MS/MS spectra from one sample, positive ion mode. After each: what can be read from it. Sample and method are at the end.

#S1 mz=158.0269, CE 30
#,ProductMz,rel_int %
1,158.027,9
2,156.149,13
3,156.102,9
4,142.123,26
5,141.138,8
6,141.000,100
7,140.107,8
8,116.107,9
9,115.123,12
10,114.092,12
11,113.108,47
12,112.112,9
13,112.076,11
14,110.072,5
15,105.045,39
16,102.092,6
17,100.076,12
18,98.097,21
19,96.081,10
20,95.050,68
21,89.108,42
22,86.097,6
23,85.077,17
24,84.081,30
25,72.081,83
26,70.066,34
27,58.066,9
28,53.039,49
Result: Likely Benzenesulfonamide, NS(=O)(=O)c1ccccc1 or a close isomer (C6H7NO2S, [M+H]+). Much of the strong signal is not assigned to this ion. The spectrum may be mixed. Retention time: 11.5 min.

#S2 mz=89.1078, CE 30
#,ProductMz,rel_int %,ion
1,73.085,6,
2,72.081,100,C4H10N+ (NH3 lost)
3,61.011,15,
Result: Likely formula C4H12N2 ([M+H]+, ion C4H13N2+). Likely class: Organonitrogen compounds. Retention time: 11.6 min.
Structure candidates for C4H12N2 [M+H]+, most likely first: Putrescine, NCCCCN 0.16; 1,1-Dimethylethylenediamine, CN(C)CCN 0.05; N-Ethylethylenediamine, CCNCCN 0.03; other 0.76

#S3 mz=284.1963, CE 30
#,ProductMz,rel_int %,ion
1,284.197,77,C14H26N3O3+ precursor
2,268.176,60,
3,268.140,10,
4,267.170,22,C14H23N2O3+ (NH3 lost)
5,252.145,36,
6,251.150,25,
7,239.138,59,C12H19N2O3+ (C2H7N lost)
8,226.154,12,C11H20N3O2+ (C3H6O lost)
9,225.123,21,C11H17N2O3+ (C3H9N lost)
10,212.095,100,
11,209.129,70,C11H17N2O2+ (C3H9NO lost)
12,194.084,24,
13,193.134,27,C11H17N2O+ (C3H9NO2 lost)
14,156.077,25,C6H10N3O2+
15,152.082,29,C7H10N3O+
16,150.049,12,
17,148.042,12,
18,130.086,40,C6H12NO2+
19,129.102,13,C6H13N2O+
20,116.071,11,C5H10NO2+
21,115.087,11,C5H11N2O+
22,112.087,24,C5H10N3+
23,110.072,31,C5H8N3+
24,104.044,21,
25,102.038,24,
26,84.081,80,C5H10N+
27,72.081,39,C4H10N+
28,70.066,34,C4H8N+
Result: Best ion formula, uncertain: C14H26N3O3+. This spectrum alone may not be enough to confirm it. Retention time: 11.6 min.

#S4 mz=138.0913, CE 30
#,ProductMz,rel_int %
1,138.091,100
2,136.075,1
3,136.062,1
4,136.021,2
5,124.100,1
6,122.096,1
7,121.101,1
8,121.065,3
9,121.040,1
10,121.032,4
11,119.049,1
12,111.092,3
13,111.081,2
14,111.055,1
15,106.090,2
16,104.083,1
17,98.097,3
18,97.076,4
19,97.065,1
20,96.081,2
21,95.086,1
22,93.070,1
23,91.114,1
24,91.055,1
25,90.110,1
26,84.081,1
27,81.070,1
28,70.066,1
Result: The ion is C8H12NO+. Retention time: 11.7 min.

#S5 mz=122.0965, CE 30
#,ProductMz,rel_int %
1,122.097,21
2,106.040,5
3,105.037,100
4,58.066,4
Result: Best ion formula, uncertain: C8H12N+. Another ion of the same compound would help confirm this. Much of the strong signal is not assigned to this ion. The spectrum may be mixed. Retention time: 11.6 min.

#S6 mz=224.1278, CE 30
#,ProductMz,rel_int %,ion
1,224.128,100,C12H18NO3+ precursor
2,209.128,39,
3,207.112,2,
4,206.118,3,C12H16NO2+ (H2O lost)
5,166.058,7,
6,165.055,42,C9H9O3+ (C3H9N lost)
7,136.973,5,
8,125.071,3,
9,121.065,13,C8H9O+
10,120.011,3,
11,118.962,4,
12,93.070,9,C7H9+
13,85.077,4,
14,84.081,12,C5H10N+
15,84.045,3,C4H6NO+
16,79.055,4,C6H7+
17,72.081,9,C4H10N+
18,70.066,4,C4H8N+
19,60.082,7,C3H10N+
20,58.066,14,C3H8N+
Result: Best ion formula, uncertain: C12H18NO3+. Retention time: 11.6 min.

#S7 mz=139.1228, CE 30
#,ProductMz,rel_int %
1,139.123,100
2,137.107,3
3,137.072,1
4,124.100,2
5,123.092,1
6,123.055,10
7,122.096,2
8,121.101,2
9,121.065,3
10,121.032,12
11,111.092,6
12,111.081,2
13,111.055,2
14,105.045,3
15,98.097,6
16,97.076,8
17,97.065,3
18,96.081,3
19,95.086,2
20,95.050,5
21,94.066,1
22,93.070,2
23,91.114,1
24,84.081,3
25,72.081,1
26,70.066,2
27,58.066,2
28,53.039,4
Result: Best ion formula, uncertain: C8H15N2+. Retention time: 11.5 min.

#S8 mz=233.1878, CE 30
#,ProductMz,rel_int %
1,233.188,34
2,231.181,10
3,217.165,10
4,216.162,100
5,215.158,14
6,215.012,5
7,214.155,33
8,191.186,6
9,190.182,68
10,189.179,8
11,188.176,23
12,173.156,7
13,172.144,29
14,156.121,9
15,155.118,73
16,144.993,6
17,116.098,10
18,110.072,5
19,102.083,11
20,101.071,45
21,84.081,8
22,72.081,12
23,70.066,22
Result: Likely formula C10H22N4O2 ([M+H]+, ion C10H23N4O2+). What was isolated is the M+2 isotope of that ion. Retention time: 11.6 min.

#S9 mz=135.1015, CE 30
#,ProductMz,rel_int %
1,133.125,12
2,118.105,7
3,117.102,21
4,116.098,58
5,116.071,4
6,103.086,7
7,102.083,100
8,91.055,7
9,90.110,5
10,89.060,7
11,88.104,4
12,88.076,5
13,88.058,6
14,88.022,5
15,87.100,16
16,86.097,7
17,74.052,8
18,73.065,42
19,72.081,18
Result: Likely formula C6H14O3 ([M+H]+, ion C6H15O3+). Much of the strong signal is not assigned to this ion. Retention time: 11.5 min.

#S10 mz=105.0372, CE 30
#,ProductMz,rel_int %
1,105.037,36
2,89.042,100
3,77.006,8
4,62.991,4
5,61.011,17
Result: Best ion formula, uncertain: C4H9OS+. Retention time: 11.5 min.

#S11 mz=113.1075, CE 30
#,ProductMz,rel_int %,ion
1,113.108,100,C6H13N2+ precursor
2,111.092,58,
3,111.081,7,
4,97.085,5,
5,97.076,5,C5H9N2+ (CH4 lost)
6,97.065,7,
7,96.081,72,C6H10N+ (NH3 lost)
8,95.061,5,
9,86.061,27,
10,79.055,7,
11,72.081,30,C4H10N+ (C2H3N lost)
12,71.069,6,
13,70.066,99,C4H8N+ (C2H5N lost)
14,69.071,8,C5H9+ (CH4N2 lost)
15,68.050,15,C4H6N+ (C2H7N lost)
16,58.066,13,C3H8N+ (C3H5N lost)
17,56.050,5,C3H6N+ (C3H7N lost)
18,55.055,6,C4H7+ (C2H6N2 lost)
Result: Likely formula C6H12N2 ([M+H]+, ion C6H13N2+). Retention time: 11.6 min.

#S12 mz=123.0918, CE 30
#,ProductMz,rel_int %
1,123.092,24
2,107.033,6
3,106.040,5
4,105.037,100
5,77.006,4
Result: Best ion formula, uncertain: C7H11N2+. May be an in-source fragment. Much of the strong signal is not assigned to this ion. Retention time: 11.6 min.

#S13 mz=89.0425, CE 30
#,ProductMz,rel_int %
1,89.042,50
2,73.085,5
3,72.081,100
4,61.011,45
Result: Mass differences fit C2H4 to 61.011. No confident formula. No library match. Retention time: 11.5 min.

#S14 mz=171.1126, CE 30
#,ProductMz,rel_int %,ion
1,171.113,100,C8H15N2O2+ precursor
2,169.097,3,
3,155.118,30,
4,154.086,5,C8H12NO2+ (NH3 lost)
5,153.102,3,C8H13N2O+ (H2O lost)
6,153.091,2,
7,152.071,7,
8,142.086,4,C7H12NO2+ (CH3N lost)
9,128.107,3,C7H14NO+ (HNCO lost)
10,126.091,6,C7H12NO+ (CH3NO lost)
11,125.107,17,C7H13N2+ (CH2O2 lost)
12,125.096,6,
13,123.081,6,
14,114.092,3,C6H12NO+ (C2H3NO lost)
15,114.001,2,
16,111.081,6,C7H11O+ (CH4N2O lost)
17,111.044,4,C6H7O2+ (C2H8N2 lost)
18,110.068,3,
19,109.065,18,C7H9O+ (CH6N2O lost)
20,100.112,9,C6H14N+ (C2HNO2 lost)
21,99.092,3,C5H11N2+ (C3H4O2 lost)
22,98.097,4,C6H12N+ (C2H3NO2 lost)
23,89.072,6,C3H9N2O+ (C5H6O lost)
24,83.086,3,C6H11+ (C2H4N2O2 lost)
25,81.070,4,C6H9+ (C2H6N2O2 lost)
26,72.082,11,C4H10N+ (C4H5NO2 lost)
27,72.045,3,C3H6NO+ (C5H9NO lost)
28,70.066,2,C4H8N+
Result: The ion is C8H15N2O2+. Retention time: 11.7 min.

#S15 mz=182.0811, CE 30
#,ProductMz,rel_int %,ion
1,182.081,5,C9H12NO3+ precursor
2,180.102,5,
3,165.102,14,
4,165.066,6,
5,165.055,42,C9H9O3+ (NH3 lost)
6,153.066,6,
7,147.044,14,C9H7O2+ (H2O + NH3 lost)
8,140.126,9,
9,139.123,100,
10,137.096,5,
11,137.079,7,
12,136.076,66,C8H10NO+ (CH2O2 lost)
13,123.081,29,C8H11O+ (CHNO2 lost)
14,123.044,16,C7H7O2+ (C2H5NO lost)
15,121.101,4,
16,119.049,8,C8H7O+ (CH5NO2 lost)
17,111.092,11,
18,105.034,6,C7H5O+ (C2H7NO2 lost)
19,97.077,6,
20,95.086,5,C7H11+ (C2HNO3 lost)
21,84.045,6,C4H6NO+ (C5H6O2 lost)
22,74.097,13,
23,72.082,10,
24,70.066,7,C4H8N+
Result: The ion is C9H12NO3+. Likely class: Carboxylic acids and derivatives. The spectrum may be mixed. Retention time: 11.5 min.

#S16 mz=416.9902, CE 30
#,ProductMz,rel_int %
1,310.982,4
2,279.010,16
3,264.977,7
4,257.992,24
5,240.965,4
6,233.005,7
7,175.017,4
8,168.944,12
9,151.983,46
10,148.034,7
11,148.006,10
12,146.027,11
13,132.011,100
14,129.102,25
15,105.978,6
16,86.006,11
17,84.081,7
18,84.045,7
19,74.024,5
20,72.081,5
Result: Fragments with one fitting formula: 129.102 C6H13N2O+, 84.081 C5H10N+, 84.045 C4H6NO+, 74.024 C2H4NO2+. Candidate ion formulas, none certain: C10H13N2O12S2+, score 0.26. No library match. Retention time: 11.6 min.

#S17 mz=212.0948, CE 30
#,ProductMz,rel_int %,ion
1,212.095,100,C7H18NO4S+ precursor
2,168.069,1,C5H14NO3S+ (C2H4O lost)
3,158.027,4,
4,141.000,5,
5,123.011,3,C3H7O3S+ (C4H11NO lost)
6,95.050,1,C6H7O+
7,90.092,5,C4H12NO+
8,72.081,2,C4H10N+
9,58.066,1,C3H8N+
10,57.071,1,C4H9+
11,53.039,1,C4H5+
Result: Best ion formula, uncertain: C7H18NO4S+. Likely class: Organic sulfonic acids and derivatives. Retention time: 11.6 min.
Structure candidates for C7H17NO4S [M+H]+, most likely first: C[N+](C)(CCO)CCCS(=O)(=O)[O-] 0.29; CCN(CCO)CCCS(=O)(=O)O (in silico) 0.03; other 0.68

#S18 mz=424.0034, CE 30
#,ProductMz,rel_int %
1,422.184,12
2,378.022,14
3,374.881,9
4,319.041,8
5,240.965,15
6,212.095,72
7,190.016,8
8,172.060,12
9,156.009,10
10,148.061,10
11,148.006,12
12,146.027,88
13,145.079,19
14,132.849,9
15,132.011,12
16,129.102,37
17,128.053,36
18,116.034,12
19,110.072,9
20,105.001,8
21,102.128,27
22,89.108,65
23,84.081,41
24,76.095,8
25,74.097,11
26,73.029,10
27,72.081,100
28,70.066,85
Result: Fragments with one fitting formula: 148.061 C5H10NO4+, 129.102 C6H13N2O+, 116.034 C4H6NO3+, 110.072 C5H8N3+, 102.128 C6H16N+, 89.108 C4H13N2+, 84.081 C5H10N+, 74.097 C4H12N+, 73.029 C3H5O2+, 72.081 C4H10N+, 70.066 C4H8N+. Often a marker: 84.081 (lysine or pipecolate immonium), 70.066 (proline immonium); isomers are possible. Candidate ion formulas, none certain: C12H15N3O8PS2+, score 0.09. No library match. Retention time: 11.6 min.

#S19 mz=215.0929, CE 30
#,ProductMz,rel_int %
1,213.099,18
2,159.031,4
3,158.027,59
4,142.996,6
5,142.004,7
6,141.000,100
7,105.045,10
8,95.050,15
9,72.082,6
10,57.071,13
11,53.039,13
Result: Mass differences fit C6H10O5 to 53.039. Fragments with one fitting formula: 105.045 C6H5N2+, 95.050 C6H7O+, 72.082 C4H10N+. No confident formula. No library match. Retention time: 11.5 min.

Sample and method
Species: Mus musculus gut microbiota
Instrument: Thermo Q Exactive Orbitrap
Study design: Fecal microbiota from mice were cultured anaerobically with 13C-labelled inulin or 13C-cellulose to trace fiber-derived metabolites. The design pairs each mouse sample across the two fibers, and the culture medium was analysed by stable isotope-resolved metabolomics.
Run details: dose: 4 g/L; method: HILIC positive mode; treatment: 13C-cellulose; material: culture medium of fecal microbiota; time: 24 h
Title: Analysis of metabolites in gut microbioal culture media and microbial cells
